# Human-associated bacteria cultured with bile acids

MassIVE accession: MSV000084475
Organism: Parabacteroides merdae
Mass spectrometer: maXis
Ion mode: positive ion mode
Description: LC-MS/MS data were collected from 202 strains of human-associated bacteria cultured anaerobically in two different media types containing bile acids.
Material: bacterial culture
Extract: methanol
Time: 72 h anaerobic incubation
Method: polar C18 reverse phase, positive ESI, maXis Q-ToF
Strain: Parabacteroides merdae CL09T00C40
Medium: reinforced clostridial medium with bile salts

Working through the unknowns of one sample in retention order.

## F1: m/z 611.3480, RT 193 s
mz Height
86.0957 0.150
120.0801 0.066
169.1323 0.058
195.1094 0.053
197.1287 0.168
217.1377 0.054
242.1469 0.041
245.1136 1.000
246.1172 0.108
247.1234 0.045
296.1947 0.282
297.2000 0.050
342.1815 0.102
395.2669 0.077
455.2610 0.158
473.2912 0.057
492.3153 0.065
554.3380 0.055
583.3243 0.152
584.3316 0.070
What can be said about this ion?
By mass alone: 86.0957 C5H12N+.

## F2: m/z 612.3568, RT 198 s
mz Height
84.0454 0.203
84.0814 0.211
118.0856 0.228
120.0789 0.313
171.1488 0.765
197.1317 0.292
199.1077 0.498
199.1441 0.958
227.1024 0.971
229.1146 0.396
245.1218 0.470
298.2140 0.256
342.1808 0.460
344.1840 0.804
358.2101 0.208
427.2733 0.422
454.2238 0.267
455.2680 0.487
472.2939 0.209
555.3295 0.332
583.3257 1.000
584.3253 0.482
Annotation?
Precursor loses C2H4 to 584.3253. By mass alone: 118.0856 C5H12NO2+, 84.0814 C5H10N+. Possible markers: 84.0814 (lysine or pipecolate immonium).

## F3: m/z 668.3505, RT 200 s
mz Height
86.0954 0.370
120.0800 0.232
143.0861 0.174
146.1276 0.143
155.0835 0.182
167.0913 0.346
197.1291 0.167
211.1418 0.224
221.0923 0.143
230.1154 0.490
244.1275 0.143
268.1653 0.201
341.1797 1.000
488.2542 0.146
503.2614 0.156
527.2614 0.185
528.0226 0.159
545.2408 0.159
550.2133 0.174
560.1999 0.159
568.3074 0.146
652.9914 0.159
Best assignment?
By mass alone: 143.0861 C11H11+.

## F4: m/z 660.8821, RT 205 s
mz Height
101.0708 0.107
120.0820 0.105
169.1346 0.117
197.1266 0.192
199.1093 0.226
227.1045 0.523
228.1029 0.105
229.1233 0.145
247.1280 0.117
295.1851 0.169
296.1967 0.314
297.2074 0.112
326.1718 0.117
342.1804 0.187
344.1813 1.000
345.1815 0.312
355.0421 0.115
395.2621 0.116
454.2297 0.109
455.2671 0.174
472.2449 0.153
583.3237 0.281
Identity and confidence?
By mass alone: 101.0708 C4H9N2O+.

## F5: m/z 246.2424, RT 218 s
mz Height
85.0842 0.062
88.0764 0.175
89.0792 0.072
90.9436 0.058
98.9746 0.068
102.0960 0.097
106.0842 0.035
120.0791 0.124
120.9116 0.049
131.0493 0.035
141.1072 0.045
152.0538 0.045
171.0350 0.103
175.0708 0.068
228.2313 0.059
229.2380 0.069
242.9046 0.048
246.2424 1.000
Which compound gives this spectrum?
Composition C14H32NO2+; not identified further.

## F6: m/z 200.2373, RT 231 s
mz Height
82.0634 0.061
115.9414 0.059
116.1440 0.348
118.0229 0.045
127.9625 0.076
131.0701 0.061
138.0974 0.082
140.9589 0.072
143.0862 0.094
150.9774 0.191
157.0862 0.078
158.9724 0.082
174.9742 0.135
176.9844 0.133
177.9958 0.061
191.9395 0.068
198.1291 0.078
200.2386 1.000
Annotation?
Ion formula probably C13H30N+.

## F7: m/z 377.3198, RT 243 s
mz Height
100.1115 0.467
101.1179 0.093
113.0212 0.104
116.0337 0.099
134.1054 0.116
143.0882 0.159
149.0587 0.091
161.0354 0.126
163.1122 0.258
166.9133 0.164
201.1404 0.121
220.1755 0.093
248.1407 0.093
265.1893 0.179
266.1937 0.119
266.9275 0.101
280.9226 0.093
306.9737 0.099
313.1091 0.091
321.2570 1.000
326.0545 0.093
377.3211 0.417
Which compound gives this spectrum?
Precursor loses C4H8 to 321.2570. By mass alone: 163.1122 C11H15O+, 116.0337 C4H6NO3+, 100.1115 C6H14N+.

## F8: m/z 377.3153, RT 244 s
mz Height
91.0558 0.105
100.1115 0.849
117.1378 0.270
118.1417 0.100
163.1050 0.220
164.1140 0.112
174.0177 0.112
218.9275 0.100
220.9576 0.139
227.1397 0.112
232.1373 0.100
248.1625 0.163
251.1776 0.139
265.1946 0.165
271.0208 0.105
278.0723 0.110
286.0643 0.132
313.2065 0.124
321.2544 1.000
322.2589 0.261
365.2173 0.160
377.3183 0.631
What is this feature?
Ion formula probably C23H41N2O2+. A better scan would help confirm this.

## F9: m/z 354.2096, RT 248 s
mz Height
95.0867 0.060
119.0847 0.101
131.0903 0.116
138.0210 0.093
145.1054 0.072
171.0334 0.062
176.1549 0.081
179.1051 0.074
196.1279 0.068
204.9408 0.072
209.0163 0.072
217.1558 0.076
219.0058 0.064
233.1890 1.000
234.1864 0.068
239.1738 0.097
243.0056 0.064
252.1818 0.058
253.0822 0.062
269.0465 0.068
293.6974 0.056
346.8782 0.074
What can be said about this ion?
Ion formula probably C19H32NO3S+.
Peaks: 119.0847 C9H11+; 138.0210 C3H8NO3S+; 145.1054 C8H17S+; 233.1890 C16H25O+ loss of C3H7NO2S; 234.1864 C15H24NO+ loss of C4H8O2S

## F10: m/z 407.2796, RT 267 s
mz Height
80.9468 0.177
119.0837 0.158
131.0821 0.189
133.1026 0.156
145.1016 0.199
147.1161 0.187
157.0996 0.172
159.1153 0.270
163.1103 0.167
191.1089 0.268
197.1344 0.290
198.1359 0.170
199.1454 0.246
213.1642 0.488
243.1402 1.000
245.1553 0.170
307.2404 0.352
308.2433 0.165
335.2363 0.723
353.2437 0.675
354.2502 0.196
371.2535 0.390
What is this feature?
Composition C24H39O5+; not identified further. Some main peaks are unassigned, so the spectrum may be mixed.

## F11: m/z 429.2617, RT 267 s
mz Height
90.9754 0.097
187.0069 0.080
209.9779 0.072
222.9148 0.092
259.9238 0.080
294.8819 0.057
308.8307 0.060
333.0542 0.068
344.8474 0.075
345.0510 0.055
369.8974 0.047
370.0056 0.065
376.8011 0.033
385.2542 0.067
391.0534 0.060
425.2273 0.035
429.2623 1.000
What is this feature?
Composition C24H38NaO5+; not identified further. A better scan would help confirm this.

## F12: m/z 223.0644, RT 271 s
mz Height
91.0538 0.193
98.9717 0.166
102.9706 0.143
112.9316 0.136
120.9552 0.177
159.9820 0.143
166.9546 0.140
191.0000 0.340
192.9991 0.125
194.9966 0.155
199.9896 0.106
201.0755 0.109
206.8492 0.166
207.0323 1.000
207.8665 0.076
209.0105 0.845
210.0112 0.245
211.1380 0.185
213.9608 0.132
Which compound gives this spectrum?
Ion formula probably C9H19S3+. A better scan would help confirm this. Some main peaks are unassigned, so the spectrum may be mixed.

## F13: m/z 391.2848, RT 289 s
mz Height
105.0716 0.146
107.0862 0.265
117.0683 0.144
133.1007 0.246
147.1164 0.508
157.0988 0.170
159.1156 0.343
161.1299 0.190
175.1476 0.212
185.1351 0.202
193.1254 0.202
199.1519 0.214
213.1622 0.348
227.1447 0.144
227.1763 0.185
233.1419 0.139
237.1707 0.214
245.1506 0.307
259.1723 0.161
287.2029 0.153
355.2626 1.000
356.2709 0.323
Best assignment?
Composition C24H39O4+; not identified further. Some main peaks are unassigned, so the spectrum may be mixed.

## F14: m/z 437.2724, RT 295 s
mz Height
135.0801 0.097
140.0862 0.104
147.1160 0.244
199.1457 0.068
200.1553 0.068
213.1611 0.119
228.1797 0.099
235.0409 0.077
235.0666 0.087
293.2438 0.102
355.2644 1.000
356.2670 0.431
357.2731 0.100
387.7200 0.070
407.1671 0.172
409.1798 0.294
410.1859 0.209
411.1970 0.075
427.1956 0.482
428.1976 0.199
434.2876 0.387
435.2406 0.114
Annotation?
Ion formula probably C25H41O4S+. A better scan would help confirm this. Some main peaks are unassigned, so the spectrum may be mixed.

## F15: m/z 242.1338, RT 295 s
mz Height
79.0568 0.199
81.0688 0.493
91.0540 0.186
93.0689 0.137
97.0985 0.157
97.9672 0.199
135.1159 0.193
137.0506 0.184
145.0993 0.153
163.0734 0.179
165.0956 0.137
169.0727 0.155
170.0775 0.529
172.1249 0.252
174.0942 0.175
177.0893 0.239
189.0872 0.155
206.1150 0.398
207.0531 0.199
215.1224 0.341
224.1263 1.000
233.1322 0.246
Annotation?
Precursor loses HCN to 215.1224. By mass alone: 91.0540 C7H7+. Possible markers: 91.0540 (benzyl or tropylium).
